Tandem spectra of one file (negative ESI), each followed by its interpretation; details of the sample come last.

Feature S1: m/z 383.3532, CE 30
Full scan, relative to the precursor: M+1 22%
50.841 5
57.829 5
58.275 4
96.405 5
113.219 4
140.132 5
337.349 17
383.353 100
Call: The ion is C24H47O3-. This scan alone may not settle the call. It comes off at 354 s.

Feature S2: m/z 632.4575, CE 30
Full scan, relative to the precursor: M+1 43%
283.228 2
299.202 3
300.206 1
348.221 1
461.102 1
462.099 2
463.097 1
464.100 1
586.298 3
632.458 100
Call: Best ion formula, uncertain: C34H66NO7S-. Another ion of the same compound would help confirm this. It comes off at 415 s.

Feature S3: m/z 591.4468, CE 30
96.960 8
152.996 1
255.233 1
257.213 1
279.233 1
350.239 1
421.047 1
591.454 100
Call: Formula candidates: C36H63O4S- (score 0.84, explains 70%). The first would be C36H64O4S as [M-H]-. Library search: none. It comes off at 415 s.

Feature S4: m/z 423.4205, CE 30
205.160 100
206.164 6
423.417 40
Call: Best ion formula, uncertain: C28H55O2-. This scan alone may not settle the call. The spectrum may be mixed. It comes off at 426 s.

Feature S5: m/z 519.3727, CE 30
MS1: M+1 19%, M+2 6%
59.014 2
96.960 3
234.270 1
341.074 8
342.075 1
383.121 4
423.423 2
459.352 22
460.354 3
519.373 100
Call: Neutral losses: C2H4O2 to 459.352. No formula scored well. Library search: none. It comes off at 419 s.

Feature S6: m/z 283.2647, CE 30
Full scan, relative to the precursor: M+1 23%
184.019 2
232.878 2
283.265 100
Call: The ion is C18H35O2-. This scan alone may not settle the call. It comes off at 401 s.

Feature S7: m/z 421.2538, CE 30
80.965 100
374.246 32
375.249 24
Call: The ion is C22H34N3O5-. The selected precursor is its M+1 isotope peak. The spectrum may be mixed. It comes off at 347 s.

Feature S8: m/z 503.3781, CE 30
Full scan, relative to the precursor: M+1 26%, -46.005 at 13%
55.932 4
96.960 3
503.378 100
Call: Best ion formula, uncertain: C31H51O5-. This scan alone may not settle the call. It comes off at 417 s.

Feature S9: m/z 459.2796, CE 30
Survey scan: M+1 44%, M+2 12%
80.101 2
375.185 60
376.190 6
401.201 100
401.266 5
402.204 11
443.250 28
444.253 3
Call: Formula candidates: C24H43O6S- (score 0.49, explains 68%). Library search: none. It comes off at 413 s.

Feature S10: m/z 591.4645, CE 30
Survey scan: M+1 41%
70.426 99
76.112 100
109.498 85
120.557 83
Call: The ion is C36H63O6-. This scan alone may not settle the call. Some main peaks are unassigned, so the spectrum may be mixed. It comes off at 338 s.

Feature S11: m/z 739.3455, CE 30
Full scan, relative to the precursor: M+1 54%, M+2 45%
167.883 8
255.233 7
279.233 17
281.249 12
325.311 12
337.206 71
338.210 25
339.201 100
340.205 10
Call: Formula candidates: C39H51N2O12- (score 0.16, explains 93%). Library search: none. It comes off at 358 s.

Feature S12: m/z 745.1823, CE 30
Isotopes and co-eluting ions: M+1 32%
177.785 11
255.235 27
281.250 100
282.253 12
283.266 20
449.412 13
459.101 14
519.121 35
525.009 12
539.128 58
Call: Formula candidates: C26H37N2O23- (score 0.14, explains 79%). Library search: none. It comes off at 371 s.

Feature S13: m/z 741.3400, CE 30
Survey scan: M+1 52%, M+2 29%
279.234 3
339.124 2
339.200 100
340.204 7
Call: No formula scored well. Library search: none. It comes off at 354 s.

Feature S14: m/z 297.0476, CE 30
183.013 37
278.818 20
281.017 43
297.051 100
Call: Best ion formula, uncertain: C19H6FN2O-. Confidence 0.54. The spectrum may be mixed. It comes off at 319 s.

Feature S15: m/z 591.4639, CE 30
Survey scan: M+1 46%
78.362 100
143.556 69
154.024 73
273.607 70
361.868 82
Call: Best ion formula, uncertain: C36H63O6-. This scan alone may not settle the call. Some main peaks are unassigned, so the spectrum may be mixed. It comes off at 364 s.

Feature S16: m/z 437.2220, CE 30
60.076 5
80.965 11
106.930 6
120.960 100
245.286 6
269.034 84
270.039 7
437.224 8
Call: Formula candidates: C20H37O8S- (score 0.12, explains 69%). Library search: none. The spectrum may be mixed. It comes off at 337 s.

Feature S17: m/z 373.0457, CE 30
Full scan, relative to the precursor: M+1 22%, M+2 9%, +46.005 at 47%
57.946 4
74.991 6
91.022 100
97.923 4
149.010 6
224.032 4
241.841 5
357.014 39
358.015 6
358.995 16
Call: Formula candidates: C12H13N4O8S- (score 0.13, explains 61%). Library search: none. It comes off at 394 s.

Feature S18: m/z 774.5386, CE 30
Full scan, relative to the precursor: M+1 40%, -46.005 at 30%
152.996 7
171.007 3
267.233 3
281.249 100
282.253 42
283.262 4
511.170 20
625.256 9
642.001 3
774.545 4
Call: The ion is C42H78O10P-. Likely class: Glycerophospholipids. The selected precursor is its M+1 isotope peak. Confidence 0.91. It comes off at 413 s.

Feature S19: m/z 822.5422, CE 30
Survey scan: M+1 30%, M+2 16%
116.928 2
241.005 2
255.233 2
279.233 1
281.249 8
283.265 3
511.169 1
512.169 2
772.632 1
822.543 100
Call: Likely the lipid SHexCer 36:1;O3 (C42H81NO12S, [M-H]-). Confidence 0.76. It comes off at 436 s.

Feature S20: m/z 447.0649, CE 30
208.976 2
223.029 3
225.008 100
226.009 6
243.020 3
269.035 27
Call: Formula candidates: C17H20ClN2O8S- (score 0.50, explains 95%). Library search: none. The spectrum may be mixed. It comes off at 425 s.

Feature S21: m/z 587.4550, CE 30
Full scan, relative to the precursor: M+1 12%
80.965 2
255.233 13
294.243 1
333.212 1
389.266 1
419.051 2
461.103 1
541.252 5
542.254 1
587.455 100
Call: Best ion formula, uncertain: C33H64NO5S-. Likely class: Fatty Acyls. The selected precursor is its M+1 isotope peak. Confidence 0.84. It comes off at 426 s.

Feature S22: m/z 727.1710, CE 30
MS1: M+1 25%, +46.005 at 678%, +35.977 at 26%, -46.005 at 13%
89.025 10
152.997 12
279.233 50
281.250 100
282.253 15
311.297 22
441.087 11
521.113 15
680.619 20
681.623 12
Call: No formula scored well. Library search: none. It comes off at 390 s.

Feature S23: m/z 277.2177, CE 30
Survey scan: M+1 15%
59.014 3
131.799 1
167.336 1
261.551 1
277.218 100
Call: The ion is C18H29O2-. This scan alone may not settle the call. It comes off at 431 s.

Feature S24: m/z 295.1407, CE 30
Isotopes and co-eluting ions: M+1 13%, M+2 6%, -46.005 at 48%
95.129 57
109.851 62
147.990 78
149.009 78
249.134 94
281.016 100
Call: Best ion formula, uncertain: C12H23O8-. Some main peaks are unassigned, so the spectrum may be mixed. It comes off at 373 s.

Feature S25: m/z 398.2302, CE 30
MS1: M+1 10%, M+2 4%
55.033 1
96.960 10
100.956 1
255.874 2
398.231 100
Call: Best ion formula, uncertain: C18H37O7S-. The selected precursor is its M+1 isotope peak. Confidence 0.86. It comes off at 345 s.

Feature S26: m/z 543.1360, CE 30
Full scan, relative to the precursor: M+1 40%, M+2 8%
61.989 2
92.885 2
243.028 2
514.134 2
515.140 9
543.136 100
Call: Neutral losses: CO to 515.140. Best ion formula, uncertain: C36H19N2O4-. Confidence 0.89. It comes off at 393 s.

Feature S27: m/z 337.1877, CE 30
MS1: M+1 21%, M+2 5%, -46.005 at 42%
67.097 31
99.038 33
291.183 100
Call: Best ion formula, uncertain: C15H29O8-. Confidence 0.54. It comes off at 418 s.

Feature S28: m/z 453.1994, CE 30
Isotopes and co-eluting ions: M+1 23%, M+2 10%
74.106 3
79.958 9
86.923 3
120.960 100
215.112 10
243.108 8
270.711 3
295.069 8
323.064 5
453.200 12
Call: Formula candidates: C20H37O7S2- (score 0.11, explains 83%). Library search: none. It comes off at 352 s.

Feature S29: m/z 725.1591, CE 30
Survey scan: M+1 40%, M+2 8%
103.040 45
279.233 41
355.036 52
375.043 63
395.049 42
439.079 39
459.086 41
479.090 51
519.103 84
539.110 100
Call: No formula scored well. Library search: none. It comes off at 379 s.

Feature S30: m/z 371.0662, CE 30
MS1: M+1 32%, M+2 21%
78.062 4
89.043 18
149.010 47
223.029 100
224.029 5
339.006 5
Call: Formula candidates: C12H19O11S- (score 0.13, explains 77%). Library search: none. It comes off at 356 s.

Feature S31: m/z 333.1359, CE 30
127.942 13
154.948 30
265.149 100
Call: Best ion formula, uncertain: C13H26NaO6S-. Another ion of the same compound would help confirm this. Confidence 0.85. The spectrum may be mixed. It comes off at 321 s.

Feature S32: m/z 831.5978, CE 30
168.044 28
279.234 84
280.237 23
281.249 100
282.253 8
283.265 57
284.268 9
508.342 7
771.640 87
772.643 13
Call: Lipid PC 36:2 (C44H84NO8P, [M+HCOO]-); chains and positions are not fixed. The selected precursor is its M+1 isotope peak. Confidence 0.91. It comes off at 407 s.

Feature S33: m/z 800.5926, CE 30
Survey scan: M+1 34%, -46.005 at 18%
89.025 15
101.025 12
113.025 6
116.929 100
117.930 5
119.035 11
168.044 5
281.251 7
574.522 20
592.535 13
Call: Best ion formula, uncertain: C44H82NO11-. Some main peaks are unassigned, so the spectrum may be mixed. It comes off at 420 s.

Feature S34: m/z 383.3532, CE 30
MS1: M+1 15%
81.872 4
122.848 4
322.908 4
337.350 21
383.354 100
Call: Best ion formula, uncertain: C24H47O3-. It comes off at 367 s.

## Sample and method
Acquired on: Thermo Orbitrap Exploris 120
Treatment: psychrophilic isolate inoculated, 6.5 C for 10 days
Method: negative ion mode
Strain: isolate B61
Material: sterilized milk culture
Group: psychrophile
Sample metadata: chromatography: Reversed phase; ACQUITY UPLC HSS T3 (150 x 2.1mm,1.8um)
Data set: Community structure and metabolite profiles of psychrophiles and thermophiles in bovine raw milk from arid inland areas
